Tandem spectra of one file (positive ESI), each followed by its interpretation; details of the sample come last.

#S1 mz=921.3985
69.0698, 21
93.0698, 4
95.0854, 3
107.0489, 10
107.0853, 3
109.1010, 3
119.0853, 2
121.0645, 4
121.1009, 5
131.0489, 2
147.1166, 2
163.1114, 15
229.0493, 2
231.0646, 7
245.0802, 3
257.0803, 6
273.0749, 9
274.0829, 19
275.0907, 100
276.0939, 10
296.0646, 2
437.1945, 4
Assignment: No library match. No confident formula. Small ions: 163.1114 C11H15O+, 107.0489 C7H7O+, 69.0698 C5H9+. Eluted at 449 s.

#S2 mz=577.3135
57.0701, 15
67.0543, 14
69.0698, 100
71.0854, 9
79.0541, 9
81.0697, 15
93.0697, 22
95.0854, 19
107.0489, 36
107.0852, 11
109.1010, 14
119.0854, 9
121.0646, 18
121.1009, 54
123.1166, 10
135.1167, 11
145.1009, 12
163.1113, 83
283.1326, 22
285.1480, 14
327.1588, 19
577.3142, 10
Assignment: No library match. Ranked ion formulas (unconfirmed): C35H45O7+, score 0.79; C27H49N2O9S+, score 0.12. Top candidate: [M+H]+ of C35H44O7. If C35H45O7+: fragments: 327.1588 C20H23O4+, 285.1480 C18H21O3+, 283.1326 C18H19O3+, 163.1113 C11H15O+, 145.1009 C11H13+, 135.1167 C10H15+, 123.1166 C9H15+, 121.1009 C9H13+, 121.0646 C8H9O+, 119.0854 C9H11+, 109.1010 C8H13+, 107.0852 C8H11+, 107.0489 C7H7O+, 95.0854 C7H11+, 93.0697 C7H9+, 81.0697 C6H9+, 79.0541 C6H7+, 71.0854 C5H11+, 69.0698 C5H9+, 67.0543 C5H7+, 57.0701 C4H9+. Eluted at 463 s.

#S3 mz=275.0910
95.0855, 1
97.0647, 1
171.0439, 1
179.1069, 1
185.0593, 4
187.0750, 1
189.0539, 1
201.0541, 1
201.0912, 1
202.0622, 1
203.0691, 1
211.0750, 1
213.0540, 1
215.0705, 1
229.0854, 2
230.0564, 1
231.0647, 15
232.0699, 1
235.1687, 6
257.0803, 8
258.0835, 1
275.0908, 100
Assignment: Ion C15H15O5+, likely [M+H]+ of C15H14O5; structure open. (p = 0.76). Eluted at 477 s.
Peaks: 97.0647 = C6H9O+ | 185.0593 = C12H9O2+ | 189.0539 = C11H9O3+ | 201.0541 = C12H9O3+ | 203.0691 = C12H11O3+ | 213.0540 = C13H9O3+ | 215.0705 = C13H11O3+ | 229.0854 = C14H13O3+ | 231.0647 = C13H11O4+ | 257.0803 = C15H13O4+ | 275.0908 = C15H15O5+ precursor

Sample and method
Species named by the depositors: Alternaria
MS platform: Q Exactive
Study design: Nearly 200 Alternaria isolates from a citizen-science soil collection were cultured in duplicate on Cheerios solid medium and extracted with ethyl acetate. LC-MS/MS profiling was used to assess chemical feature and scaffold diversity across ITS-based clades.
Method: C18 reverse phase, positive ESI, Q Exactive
Extract: ethyl acetate
Title: Chemical and Genetic Fungal Diversity
MassIVE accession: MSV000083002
